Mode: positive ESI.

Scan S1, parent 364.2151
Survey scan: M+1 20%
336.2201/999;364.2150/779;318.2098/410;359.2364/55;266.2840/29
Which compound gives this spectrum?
Losses from the precursor: CO to 336.2201, CH2O2 to 318.2098. Formula candidates: C17H34NO5S+ (score 0.65, explains 72%). If right, neutral C17H33NO5S, [M+H]+. Under C17H34NO5S+: fragments: 336.2201 C16H34NO4S+, 318.2098 C16H32NO3S+. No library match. Eluted at 2.2 min. Collision energy 25.

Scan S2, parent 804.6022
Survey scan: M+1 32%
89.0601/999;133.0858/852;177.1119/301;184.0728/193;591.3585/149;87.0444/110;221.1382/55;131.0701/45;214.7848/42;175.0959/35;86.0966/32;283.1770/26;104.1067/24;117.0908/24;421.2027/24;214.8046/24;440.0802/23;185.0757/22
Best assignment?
Likely formula C40H82O14 ([M+NH4]+, ion C40H86NO14+). Class: Organooxygen compounds. This scan alone may not settle the call. Confidence 0.86. Eluted at 2.2 min. Collision energy 25.
Possible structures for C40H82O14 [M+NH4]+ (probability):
  CCCCCCCCCCCCCCOCCOCCOCCOCCOCCOCCOCCOCCOCCOCCOCCOCCOCCO: 0.40
  not listed: 0.60
Annotated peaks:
  591.3585 = C26H55O14+
  221.1382 = C10H21O5+
  184.0728 = C9H12O4+•
  177.1119 = C8H17O4+
  133.0858 = C6H13O3+
  131.0701 = C6H11O3+
  89.0601 = C4H9O2+
  87.0444 = C4H7O2+

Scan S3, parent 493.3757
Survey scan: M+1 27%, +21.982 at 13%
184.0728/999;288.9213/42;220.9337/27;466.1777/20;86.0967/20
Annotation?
Best ion formula, uncertain: C25H54N2O5P+. Confidence 0.56. Eluted at 2.3 min. Collision energy 25.
Possible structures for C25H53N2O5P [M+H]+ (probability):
  CCCCCCCCCCCCCCCCCC(=O)NCCOP(=O)([O-])OCC[N+](C)(C)C: 0.16
  CCCCCCCCCCCCCC(=O)NC(CCCC)COP(=O)([O-])OCC[N+](C)(C)C: 0.06
  CCCCCCCCCC(=O)NC(CCCCCCCC)COP(=O)([O-])OCC[N+](C)(C)C (in silico): 0.04
  not listed: 0.74
Annotated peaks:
  184.0728 = C5H15NO4P+

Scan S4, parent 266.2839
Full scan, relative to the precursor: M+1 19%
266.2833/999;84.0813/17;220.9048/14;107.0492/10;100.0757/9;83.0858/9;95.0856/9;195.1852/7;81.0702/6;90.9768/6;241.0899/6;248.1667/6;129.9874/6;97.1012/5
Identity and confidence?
The ion is C18H36N+. Possibly formed in the source. Eluted at 2.3 min. Collision energy 25.

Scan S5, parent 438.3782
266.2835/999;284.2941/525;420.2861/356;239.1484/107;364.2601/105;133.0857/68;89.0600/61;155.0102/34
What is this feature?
Best ion formula, uncertain: C23H52NO6+. This spectrum alone may not be enough to confirm it. The spectrum may be mixed. Eluted at 2.3 min. Collision energy 25.

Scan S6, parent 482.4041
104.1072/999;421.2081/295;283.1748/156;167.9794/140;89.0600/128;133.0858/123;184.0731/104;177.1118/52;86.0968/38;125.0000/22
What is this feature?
Best ion formula, uncertain: C25H56NO7+. Confidence 0.75. The spectrum may be mixed. Eluted at 2.2 min. Collision energy 25.
Annotated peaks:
  283.1748 = C12H27O7+

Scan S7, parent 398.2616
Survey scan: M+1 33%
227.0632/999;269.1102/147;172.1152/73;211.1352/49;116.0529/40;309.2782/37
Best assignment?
Best ion formula, uncertain: C24H36N3S+. Confidence 0.73. Eluted at 2.2 min. Collision energy 25.
Possible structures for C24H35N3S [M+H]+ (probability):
  CCCCN(CCCC)C(=S)Nc1ccc(N(c2ccccc2)C(C)C)cc1 (in silico): 0.10
  not listed: 0.90
Annotated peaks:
  269.1102 = C16H17N2S+
  227.0632 = C13H11N2S+
  172.1152 = C9H18NS+

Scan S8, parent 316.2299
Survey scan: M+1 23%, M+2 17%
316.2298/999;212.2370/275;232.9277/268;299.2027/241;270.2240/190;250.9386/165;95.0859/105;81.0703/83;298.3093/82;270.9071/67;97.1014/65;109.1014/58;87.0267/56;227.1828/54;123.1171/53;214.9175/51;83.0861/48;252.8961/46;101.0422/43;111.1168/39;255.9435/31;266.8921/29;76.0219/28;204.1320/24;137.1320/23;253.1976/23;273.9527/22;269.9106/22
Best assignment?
Best ion formula, uncertain: C17H34NO2S+. Eluted at 2.2 min. Collision energy 25.

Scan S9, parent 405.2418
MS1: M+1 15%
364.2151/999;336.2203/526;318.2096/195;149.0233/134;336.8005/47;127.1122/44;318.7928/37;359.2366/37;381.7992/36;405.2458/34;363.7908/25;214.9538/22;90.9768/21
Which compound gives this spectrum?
Formula candidates: C19H37N2O5S+ (score 0.34, explains 65%). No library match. Eluted at 2.2 min. Collision energy 25.

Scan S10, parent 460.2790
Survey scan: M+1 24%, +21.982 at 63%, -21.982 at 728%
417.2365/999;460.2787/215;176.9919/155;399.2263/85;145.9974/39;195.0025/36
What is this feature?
The ion is C21H44NNaO6P+. Eluted at 2.2 min. Collision energy 25.

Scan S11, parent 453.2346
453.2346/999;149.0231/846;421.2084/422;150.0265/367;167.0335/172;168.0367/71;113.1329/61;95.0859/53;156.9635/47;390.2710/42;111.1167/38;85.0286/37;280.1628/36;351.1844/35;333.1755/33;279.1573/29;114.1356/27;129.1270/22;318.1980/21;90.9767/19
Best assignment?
Low-mass fragments fit 149.0231 C8H5O3+, 113.1329 C8H17+, 95.0859 C7H11+. No formula scored well. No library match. The spectrum may be mixed. Eluted at 2.2 min. Collision energy 25.

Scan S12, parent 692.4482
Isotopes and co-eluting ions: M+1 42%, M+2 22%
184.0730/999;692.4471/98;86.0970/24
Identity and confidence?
Best ion formula, uncertain: C35H67NO10P+. Eluted at 2.2 min. Collision energy 25.
Annotated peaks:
  692.4471 = C35H67NO10P+ (precursor)
  184.0730 = C5H15NO4P+

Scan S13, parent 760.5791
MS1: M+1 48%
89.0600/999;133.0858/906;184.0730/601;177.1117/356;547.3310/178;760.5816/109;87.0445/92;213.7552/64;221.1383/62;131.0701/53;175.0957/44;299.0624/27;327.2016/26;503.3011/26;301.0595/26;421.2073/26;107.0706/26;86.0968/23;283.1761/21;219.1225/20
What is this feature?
Low-mass fragments fit 133.0858 C6H13O3+, 131.0701 C6H11O3+, 89.0600 C4H9O2+, 87.0445 C4H7O2+. No formula scored well. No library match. Eluted at 2.3 min. Collision energy 25.

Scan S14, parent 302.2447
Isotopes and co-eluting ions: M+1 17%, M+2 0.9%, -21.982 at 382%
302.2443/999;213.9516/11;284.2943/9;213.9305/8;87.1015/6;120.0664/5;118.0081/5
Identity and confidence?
The ion is C18H33NNaO+. Another ion of the same compound would help confirm this. Eluted at 2.2 min. Collision energy 25.

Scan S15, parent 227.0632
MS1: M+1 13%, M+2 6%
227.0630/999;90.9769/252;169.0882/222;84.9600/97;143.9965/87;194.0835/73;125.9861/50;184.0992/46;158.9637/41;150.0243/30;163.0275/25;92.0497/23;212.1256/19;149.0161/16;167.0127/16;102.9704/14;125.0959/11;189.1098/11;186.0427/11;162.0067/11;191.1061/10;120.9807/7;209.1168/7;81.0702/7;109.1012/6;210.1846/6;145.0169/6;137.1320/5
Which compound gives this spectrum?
Best ion formula, uncertain: C13H11N2S+. Eluted at 2.2 min. Collision energy 25.

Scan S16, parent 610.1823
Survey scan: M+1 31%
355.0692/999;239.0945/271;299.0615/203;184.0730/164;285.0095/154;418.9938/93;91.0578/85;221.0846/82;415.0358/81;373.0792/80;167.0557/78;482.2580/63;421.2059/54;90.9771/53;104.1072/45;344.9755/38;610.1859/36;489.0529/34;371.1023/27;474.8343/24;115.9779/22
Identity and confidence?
Reads as siloxane background ion. Confidence 0.95. Eluted at 2.3 min. Collision energy 25.

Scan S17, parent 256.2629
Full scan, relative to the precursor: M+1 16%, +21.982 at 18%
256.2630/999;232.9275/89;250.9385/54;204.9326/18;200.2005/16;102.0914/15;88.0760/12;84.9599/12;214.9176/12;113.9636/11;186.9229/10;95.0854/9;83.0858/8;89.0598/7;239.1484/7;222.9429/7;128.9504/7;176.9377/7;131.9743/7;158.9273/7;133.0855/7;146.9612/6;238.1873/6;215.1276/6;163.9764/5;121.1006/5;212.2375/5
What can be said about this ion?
Best ion formula, uncertain: C16H34NO+. This spectrum alone may not be enough to confirm it. Eluted at 2.2 min. Collision energy 25.

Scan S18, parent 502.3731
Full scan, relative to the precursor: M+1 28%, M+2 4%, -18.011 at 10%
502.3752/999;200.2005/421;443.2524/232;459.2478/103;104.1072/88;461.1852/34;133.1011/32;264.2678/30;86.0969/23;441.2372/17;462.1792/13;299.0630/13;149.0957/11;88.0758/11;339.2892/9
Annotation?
Best ion formula, uncertain: C27H52NO7+. This spectrum alone may not be enough to confirm it. Confidence 0.80. Eluted at 2.2 min. Collision energy 25.
Annotated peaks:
  502.3752 = C27H52NO7+ (precursor)
  264.2678 = C18H34N+
  200.2005 = C12H26NO+
  133.1011 = C10H13+

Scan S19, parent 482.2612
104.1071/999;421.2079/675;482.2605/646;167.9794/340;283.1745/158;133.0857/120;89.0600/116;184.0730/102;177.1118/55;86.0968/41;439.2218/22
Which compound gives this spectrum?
Low-mass fragments fit 133.0857 C6H13O3+, 104.1071 C5H14NO+, 89.0600 C4H9O2+. No formula scored well. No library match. The spectrum may be mixed. Eluted at 2.3 min. Collision energy 25.

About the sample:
Sample origin: Homo sapiens
Mass spectrometer: ABI Sciex 6600 TripleTOF
Genotype: circLARP2 knockout
Material: Cultured cells
Strain: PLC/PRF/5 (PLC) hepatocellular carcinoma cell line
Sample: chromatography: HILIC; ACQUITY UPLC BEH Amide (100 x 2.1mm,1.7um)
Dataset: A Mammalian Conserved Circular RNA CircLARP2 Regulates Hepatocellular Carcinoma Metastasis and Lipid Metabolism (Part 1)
